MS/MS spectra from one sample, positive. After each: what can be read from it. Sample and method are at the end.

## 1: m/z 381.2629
79.056[1.5]; 81.070[3.5] C6H9+; 83.087[1.9]; 85.065[1.8] C5H9O+; 91.056[1.6]; 93.070[2.9] C7H9+; 95.050[1.6] C6H7O+; 95.086[5.4] C7H11+; 99.045[2.0] C5H7O2+; 107.086[3.4] C8H11+; 109.065[1.9] C7H9O+; 109.102[13.5] C8H13+; 111.081[2.5] C7H11O+; 119.086[3.3] C9H11+; 121.102[2.1] C9H13+; 123.082[2.6]; 125.096[3.1] C8H13O+; 127.112[1.7] C8H15O+; 131.087[1.6]; 133.103[2.3]; 137.098[1.6]; 147.119[1.5]; 149.097[1.9] C10H13O+; 151.112[1.7] C10H15O+; 153.093[1.4]; 155.106[2.6] C9H15O2+; 173.118[3.6] C9H17O3+; 381.262[100.0] precursor
Result: Ion C20H38NaO5+, likely [M+Na]+ of C20H38O5; structure open. This ion alone may not settle the call. Retention time: 287 s.

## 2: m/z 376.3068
81.070[40.0] C6H9+; 83.086[22.5] C6H11+; 85.065[15.7] C5H9O+; 93.070[29.8] C7H9+; 95.086[43.8] C7H11+; 97.102[27.1] C7H13+; 99.081[20.5] C6H11O+; 107.086[34.3] C8H11+; 109.101[74.9] C8H13+; 110.072[35.8]; 111.081[15.8] C7H11O+; 117.055[17.1] C5H9O3+; 121.101[41.1] C9H13+; 125.096[43.2] C8H13O+; 135.117[33.0] C10H15+; 149.133[27.8] C11H17+; 151.114[15.6]; 155.107[42.3] C9H15O2+; 156.077[31.8]; 173.117[100.0] C9H17O3+; 191.179[37.4] C14H23+ loss of C6H19NO5; 195.138[20.5] C12H19O2+ loss of C8H23NO3; 201.148[68.4] C11H21O3+ loss of C9H21NO2; 209.190[29.2]; 217.143[18.6] C11H21O4+ loss of C9H21NO; 227.200[63.3] C14H27O2+ loss of C6H15NO3; 277.216[44.9] C18H29O2+ loss of C2H13NO3; 343.248[86.1]
Result: Ion C20H42NO5+, likely [M+NH4]+ of C20H38O5; structure open. Retention time: 287 s.

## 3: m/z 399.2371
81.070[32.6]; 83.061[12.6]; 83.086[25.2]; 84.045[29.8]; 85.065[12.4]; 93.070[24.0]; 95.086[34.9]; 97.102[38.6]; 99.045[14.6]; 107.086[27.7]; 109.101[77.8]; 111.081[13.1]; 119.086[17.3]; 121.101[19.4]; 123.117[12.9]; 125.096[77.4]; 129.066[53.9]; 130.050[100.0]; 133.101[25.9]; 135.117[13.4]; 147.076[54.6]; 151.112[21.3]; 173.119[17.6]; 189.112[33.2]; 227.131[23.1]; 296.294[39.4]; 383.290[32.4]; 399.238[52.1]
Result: Small ions: 147.076 C5H11N2O3+, 135.117 C10H15+, 133.101 C10H13+, 130.050 C5H8NO3+, 129.066 C5H9N2O2+, 125.096 C8H13O+, 123.117 C9H15+, 121.101 C9H13+, 119.086 C9H11+, 111.081 C7H11O+, 109.101 C8H13+, 107.086 C8H11+, 99.045 C5H7O2+, 97.102 C7H13+, 95.086 C7H11+, 93.070 C7H9+, 85.065 C5H9O+, 84.045 C4H6NO+, 83.086 C6H11+, 83.061 C4H7N2+, 81.070 C6H9+. No confident formula. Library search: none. Retention time: 289 s.

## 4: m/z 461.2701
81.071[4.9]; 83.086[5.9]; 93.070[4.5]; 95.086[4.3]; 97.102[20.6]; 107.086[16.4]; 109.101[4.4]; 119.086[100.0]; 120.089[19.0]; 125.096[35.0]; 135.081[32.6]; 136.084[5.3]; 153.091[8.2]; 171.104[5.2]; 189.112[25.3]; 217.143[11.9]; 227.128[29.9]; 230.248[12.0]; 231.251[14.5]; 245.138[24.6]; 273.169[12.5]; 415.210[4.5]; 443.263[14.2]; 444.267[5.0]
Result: Small ions: 125.096 C8H13O+, 119.086 C9H11+, 107.086 C8H11+, 97.102 C7H13+, 83.086 C6H11+. Tentative formulas, best first: C18H41N2O11+ (score 0.11, explains 87%). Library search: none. Retention time: 292 s.

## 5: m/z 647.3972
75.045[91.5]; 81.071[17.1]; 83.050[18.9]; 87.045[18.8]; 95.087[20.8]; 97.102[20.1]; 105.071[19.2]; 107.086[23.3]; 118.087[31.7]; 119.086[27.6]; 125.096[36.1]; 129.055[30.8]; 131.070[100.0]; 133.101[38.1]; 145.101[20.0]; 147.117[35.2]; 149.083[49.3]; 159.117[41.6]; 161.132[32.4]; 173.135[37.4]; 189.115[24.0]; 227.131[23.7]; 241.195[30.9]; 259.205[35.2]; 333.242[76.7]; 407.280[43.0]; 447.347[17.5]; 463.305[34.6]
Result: Small ions: 161.132 C12H17+, 159.117 C12H15+, 147.117 C11H15+, 145.101 C11H13+, 133.101 C10H13+, 131.070 C6H11O3+, 129.055 C6H9O3+, 125.096 C8H13O+, 119.086 C9H11+, 118.087 C5H12NO2+, 107.086 C8H11+, 97.102 C7H13+, 87.045 C4H7O2+, 83.050 C5H7O+, 81.071 C6H9+, 75.045 C3H7O2+. No confident formula. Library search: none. Retention time: 294 s.

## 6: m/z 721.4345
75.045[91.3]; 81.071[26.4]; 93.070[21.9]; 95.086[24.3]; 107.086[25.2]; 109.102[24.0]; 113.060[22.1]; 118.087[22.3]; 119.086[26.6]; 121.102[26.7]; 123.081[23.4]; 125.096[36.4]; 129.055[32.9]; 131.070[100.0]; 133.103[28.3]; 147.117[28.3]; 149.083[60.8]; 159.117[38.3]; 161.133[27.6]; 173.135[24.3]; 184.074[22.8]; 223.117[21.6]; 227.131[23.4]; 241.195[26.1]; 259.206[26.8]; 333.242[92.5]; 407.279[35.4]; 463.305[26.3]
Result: Small ions: 161.133 C12H17+, 159.117 C12H15+, 147.117 C11H15+, 131.070 C6H11O3+, 129.055 C6H9O3+, 123.081 C8H11O+, 121.102 C9H13+, 119.086 C9H11+, 118.087 C5H12NO2+, 113.060 C6H9O2+, 109.102 C8H13+, 107.086 C8H11+, 95.086 C7H11+, 93.070 C7H9+, 81.071 C6H9+, 75.045 C3H7O2+. No confident formula. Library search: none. Retention time: 295 s.

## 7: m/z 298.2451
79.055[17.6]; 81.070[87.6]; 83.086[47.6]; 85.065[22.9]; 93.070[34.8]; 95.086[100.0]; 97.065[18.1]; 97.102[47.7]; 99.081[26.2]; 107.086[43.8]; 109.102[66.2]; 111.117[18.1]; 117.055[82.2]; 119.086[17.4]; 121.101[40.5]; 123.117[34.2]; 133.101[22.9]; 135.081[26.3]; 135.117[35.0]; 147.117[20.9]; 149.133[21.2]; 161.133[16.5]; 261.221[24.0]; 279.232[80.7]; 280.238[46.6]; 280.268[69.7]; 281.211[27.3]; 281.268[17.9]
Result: Best ion formula, uncertain: C18H33O3+. What was isolated is the M+1 isotope of that ion. Retention time: 296 s.

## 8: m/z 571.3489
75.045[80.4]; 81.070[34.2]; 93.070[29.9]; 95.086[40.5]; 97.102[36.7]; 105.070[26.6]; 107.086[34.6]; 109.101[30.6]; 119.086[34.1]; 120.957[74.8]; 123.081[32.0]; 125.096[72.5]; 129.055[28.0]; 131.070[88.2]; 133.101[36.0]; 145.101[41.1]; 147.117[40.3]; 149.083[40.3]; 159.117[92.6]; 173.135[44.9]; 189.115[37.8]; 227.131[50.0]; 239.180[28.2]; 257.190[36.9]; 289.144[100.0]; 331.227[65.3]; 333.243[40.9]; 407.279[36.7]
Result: Small ions: 159.117 C12H15+, 147.117 C11H15+, 145.101 C11H13+, 133.101 C10H13+, 131.070 C6H11O3+, 129.055 C6H9O3+, 125.096 C8H13O+, 123.081 C8H11O+, 119.086 C9H11+, 109.101 C8H13+, 107.086 C8H11+, 105.070 C8H9+, 97.102 C7H13+, 95.086 C7H11+, 93.070 C7H9+, 81.070 C6H9+, 75.045 C3H7O2+. Tentative formulas, best first: C31H47N4O6+ (score 0.10, explains 89%). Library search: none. Retention time: 296 s.

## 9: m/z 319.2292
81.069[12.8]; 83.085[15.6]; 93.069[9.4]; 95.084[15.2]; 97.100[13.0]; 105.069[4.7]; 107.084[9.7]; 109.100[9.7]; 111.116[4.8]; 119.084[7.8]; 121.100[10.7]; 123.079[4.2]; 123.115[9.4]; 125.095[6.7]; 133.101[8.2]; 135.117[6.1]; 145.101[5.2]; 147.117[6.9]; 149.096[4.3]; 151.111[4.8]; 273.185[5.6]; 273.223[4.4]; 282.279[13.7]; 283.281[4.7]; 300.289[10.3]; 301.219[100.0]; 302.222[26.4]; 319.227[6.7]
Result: Precursor loses H2O to 301.219. No confident formula. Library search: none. Retention time: 299 s.

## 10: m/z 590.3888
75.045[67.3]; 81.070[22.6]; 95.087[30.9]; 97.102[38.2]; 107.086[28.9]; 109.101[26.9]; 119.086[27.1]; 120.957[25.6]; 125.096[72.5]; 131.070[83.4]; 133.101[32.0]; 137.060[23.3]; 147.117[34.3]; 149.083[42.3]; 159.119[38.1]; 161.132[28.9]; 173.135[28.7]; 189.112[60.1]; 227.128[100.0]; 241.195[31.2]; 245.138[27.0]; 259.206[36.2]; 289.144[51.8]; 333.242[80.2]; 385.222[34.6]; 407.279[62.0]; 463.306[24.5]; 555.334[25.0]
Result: Small ions: 161.132 C12H17+, 147.117 C11H15+, 133.101 C10H13+, 131.070 C6H11O3+, 125.096 C8H13O+, 119.086 C9H11+, 109.101 C8H13+, 107.086 C8H11+, 97.102 C7H13+, 81.070 C6H9+, 75.045 C3H7O2+. No confident formula. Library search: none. Retention time: 299 s.

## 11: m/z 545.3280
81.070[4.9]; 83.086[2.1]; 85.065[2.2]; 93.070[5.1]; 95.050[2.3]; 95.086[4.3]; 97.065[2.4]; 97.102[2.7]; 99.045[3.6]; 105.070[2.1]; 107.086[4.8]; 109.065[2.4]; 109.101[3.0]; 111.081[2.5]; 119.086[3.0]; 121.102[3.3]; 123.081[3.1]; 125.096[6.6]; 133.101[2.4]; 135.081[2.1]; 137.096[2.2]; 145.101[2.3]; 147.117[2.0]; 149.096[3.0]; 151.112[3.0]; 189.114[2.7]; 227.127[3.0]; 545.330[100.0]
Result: Small ions: 147.117 C11H15+, 145.101 C11H13+, 135.081 C9H11O+, 133.101 C10H13+, 125.096 C8H13O+, 123.081 C8H11O+, 121.102 C9H13+, 119.086 C9H11+, 111.081 C7H11O+, 109.101 C8H13+, 109.065 C7H9O+, 107.086 C8H11+, 105.070 C8H9+, 99.045 C5H7O2+, 97.102 C7H13+, 97.065 C6H9O+, 95.086 C7H11+, 95.050 C6H7O+, 93.070 C7H9+, 85.065 C5H9O+, 83.086 C6H11+, 81.070 C6H9+. Tentative formulas, best first: C35H45O5+ (score 0.08, explains 95%). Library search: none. Retention time: 300 s.

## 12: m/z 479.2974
75.045[100.0] C3H7O2+; 81.070[25.7] C6H9+; 85.065[17.7] C5H9O+; 87.045[23.8] C4H7O2+; 93.070[21.6] C7H9+; 95.086[32.1] C7H11+; 97.065[17.1] C6H9O+; 101.060[17.4] C5H9O2+; 107.086[27.4] C8H11+; 109.102[28.8] C8H13+; 125.096[44.9] C8H13O+; 129.055[40.1] C6H9O3+; 131.070[95.5] C6H11O3+; 131.087[18.2]; 133.101[18.5] C10H13+; 145.101[43.2] C11H13+; 149.083[50.2]; 157.101[23.9] C12H13+; 159.117[99.7] C12H15+; 171.117[22.4] C13H15+; 173.132[95.0] C13H17+; 239.179[46.1] C18H23+; 257.190[55.2] C18H25O+; 306.279[45.6]; 307.283[27.0]; 331.226[58.0] C19H32NaO3+ loss of C6H12O4; 371.243[25.7]; 461.299[19.1]
Result: Best ion formula, uncertain: C25H44NaO7+. The call may need more than this one scan. Retention time: 300 s.

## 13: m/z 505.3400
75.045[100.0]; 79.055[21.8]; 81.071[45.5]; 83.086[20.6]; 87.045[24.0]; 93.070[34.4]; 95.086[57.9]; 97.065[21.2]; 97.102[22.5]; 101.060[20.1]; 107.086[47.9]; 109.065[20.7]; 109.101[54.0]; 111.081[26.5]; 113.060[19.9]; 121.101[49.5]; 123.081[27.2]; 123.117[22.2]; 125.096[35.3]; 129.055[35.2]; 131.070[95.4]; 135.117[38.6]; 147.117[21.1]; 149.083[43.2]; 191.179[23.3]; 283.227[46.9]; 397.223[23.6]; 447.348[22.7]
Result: Small ions: 147.117 C11H15+, 135.117 C10H15+, 131.070 C6H11O3+, 125.096 C8H13O+, 123.117 C9H15+, 123.081 C8H11O+, 121.101 C9H13+, 113.060 C6H9O2+, 111.081 C7H11O+, 109.101 C8H13+, 109.065 C7H9O+, 107.086 C8H11+, 101.060 C5H9O2+, 97.102 C7H13+, 97.065 C6H9O+, 95.086 C7H11+, 93.070 C7H9+, 87.045 C4H7O2+, 83.086 C6H11+, 81.071 C6H9+, 79.055 C6H7+, 75.045 C3H7O2+. No confident formula. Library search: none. Retention time: 300 s.

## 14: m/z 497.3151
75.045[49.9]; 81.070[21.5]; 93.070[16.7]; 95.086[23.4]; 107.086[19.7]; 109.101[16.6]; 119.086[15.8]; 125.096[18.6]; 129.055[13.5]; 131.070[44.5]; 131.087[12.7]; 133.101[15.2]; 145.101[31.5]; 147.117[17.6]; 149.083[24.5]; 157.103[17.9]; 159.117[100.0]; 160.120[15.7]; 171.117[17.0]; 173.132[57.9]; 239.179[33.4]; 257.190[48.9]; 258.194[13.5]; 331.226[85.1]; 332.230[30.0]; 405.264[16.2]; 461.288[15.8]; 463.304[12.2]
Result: Small ions: 173.132 C13H17+, 171.117 C13H15+, 159.117 C12H15+, 147.117 C11H15+, 145.101 C11H13+, 133.101 C10H13+, 131.070 C6H11O3+, 129.055 C6H9O3+, 125.096 C8H13O+, 119.086 C9H11+, 109.101 C8H13+, 107.086 C8H11+, 95.086 C7H11+, 93.070 C7H9+, 81.070 C6H9+, 75.045 C3H7O2+. Tentative formulas, best first: C26H46N2O5P+ (score 0.13, explains 92%). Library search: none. Retention time: 301 s.

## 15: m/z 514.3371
75.045[42.8] C3H7O2+; 81.071[19.3] C6H9+; 93.070[16.4] C7H9+; 95.086[20.3] C7H11+; 99.044[12.0] C5H7O2+; 107.086[14.2] C8H11+; 119.086[19.6] C9H11+; 125.096[28.5] C8H13O+; 129.055[17.4] C6H9O3+; 131.070[52.4] C6H11O3+; 133.101[13.7] C10H13+; 145.101[26.6] C11H13+; 149.083[30.5]; 157.101[12.0] C12H13+; 159.117[76.8] C12H15+; 171.119[16.0]; 173.132[54.2] C13H17+; 236.149[13.4] C10H22NO5+; 239.180[36.6] C18H23+; 257.190[53.5] C18H25O+; 258.194[13.7]; 331.227[100.0]; 332.230[29.2]; 405.263[19.4] C24H37O5+ loss of C3H11NO3; 461.298[48.3]; 462.302[18.0]; 479.309[36.5]; 480.312[16.1]
Result: Best ion formula, uncertain: C27H48NO8+. Retention time: 301 s.

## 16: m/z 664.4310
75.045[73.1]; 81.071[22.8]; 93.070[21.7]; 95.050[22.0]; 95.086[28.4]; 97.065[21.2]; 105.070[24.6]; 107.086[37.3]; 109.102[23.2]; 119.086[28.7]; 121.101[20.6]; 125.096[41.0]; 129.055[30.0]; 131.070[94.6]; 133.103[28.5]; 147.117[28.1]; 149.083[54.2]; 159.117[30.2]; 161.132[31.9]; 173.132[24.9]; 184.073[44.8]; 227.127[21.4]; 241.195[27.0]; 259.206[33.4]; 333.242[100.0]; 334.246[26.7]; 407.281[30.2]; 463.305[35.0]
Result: Small ions: 173.132 C13H17+, 161.132 C12H17+, 159.117 C12H15+, 147.117 C11H15+, 131.070 C6H11O3+, 129.055 C6H9O3+, 125.096 C8H13O+, 121.101 C9H13+, 119.086 C9H11+, 109.102 C8H13+, 107.086 C8H11+, 105.070 C8H9+, 97.065 C6H9O+, 95.086 C7H11+, 95.050 C6H7O+, 93.070 C7H9+, 81.071 C6H9+, 75.045 C3H7O2+. No confident formula. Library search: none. Retention time: 301 s.

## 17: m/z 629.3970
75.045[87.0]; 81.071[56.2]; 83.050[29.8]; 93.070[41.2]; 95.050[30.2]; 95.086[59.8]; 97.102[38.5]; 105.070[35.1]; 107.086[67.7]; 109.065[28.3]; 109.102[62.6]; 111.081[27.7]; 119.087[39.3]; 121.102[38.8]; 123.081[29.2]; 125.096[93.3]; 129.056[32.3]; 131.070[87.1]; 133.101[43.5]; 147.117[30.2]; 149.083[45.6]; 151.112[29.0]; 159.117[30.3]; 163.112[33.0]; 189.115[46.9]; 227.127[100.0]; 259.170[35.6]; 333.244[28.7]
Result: Small ions: 159.117 C12H15+, 147.117 C11H15+, 133.101 C10H13+, 131.070 C6H11O3+, 125.096 C8H13O+, 123.081 C8H11O+, 121.102 C9H13+, 111.081 C7H11O+, 109.102 C8H13+, 109.065 C7H9O+, 107.086 C8H11+, 105.070 C8H9+, 97.102 C7H13+, 95.086 C7H11+, 95.050 C6H7O+, 93.070 C7H9+, 83.050 C5H7O+, 81.071 C6H9+, 75.045 C3H7O2+. No confident formula. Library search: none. Retention time: 301 s.

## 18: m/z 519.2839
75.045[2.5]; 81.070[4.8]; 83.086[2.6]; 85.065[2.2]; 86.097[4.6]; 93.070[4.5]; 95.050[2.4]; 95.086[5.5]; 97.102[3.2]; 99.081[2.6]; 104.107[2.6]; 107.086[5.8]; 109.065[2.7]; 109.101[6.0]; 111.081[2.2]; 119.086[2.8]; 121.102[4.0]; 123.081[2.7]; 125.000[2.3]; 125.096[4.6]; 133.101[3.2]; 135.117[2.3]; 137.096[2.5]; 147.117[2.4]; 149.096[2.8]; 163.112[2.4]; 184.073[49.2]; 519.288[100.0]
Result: Small ions: 133.101 C10H13+, 125.096 C8H13O+, 123.081 C8H11O+, 121.102 C9H13+, 119.086 C9H11+, 109.101 C8H13+, 109.065 C7H9O+, 107.086 C8H11+, 104.107 C5H14NO+, 99.081 C6H11O+, 97.102 C7H13+, 95.086 C7H11+, 93.070 C7H9+, 86.097 C5H12N+, 83.086 C6H11+, 81.070 C6H9+, 75.045 C3H7O2+. No confident formula. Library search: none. Retention time: 302 s.

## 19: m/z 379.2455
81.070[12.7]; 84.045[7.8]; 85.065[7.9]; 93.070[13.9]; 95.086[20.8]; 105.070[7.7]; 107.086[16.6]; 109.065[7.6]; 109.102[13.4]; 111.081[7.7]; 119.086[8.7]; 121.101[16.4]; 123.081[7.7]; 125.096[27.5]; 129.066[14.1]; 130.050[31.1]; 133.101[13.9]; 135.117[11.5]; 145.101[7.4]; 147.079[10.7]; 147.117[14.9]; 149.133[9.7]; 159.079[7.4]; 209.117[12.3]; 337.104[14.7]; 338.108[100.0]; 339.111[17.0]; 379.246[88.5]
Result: Small ions: 149.133 C11H17+, 147.117 C11H15+, 145.101 C11H13+, 135.117 C10H15+, 133.101 C10H13+, 130.050 C5H8NO3+, 129.066 C5H9N2O2+, 125.096 C8H13O+, 123.081 C8H11O+, 121.101 C9H13+, 119.086 C9H11+, 111.081 C7H11O+, 109.102 C8H13+, 109.065 C7H9O+, 107.086 C8H11+, 105.070 C8H9+, 95.086 C7H11+, 93.070 C7H9+, 85.065 C5H9O+, 84.045 C4H6NO+, 81.070 C6H9+. No confident formula. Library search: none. Retention time: 302 s.

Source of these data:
Organism: Homo sapiens
MS platform: Q Exactive
Preparation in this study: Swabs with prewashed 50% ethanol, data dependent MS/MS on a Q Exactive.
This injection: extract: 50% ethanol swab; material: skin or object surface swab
Dataset: MS Group 4 Person 4.1 through 4.4
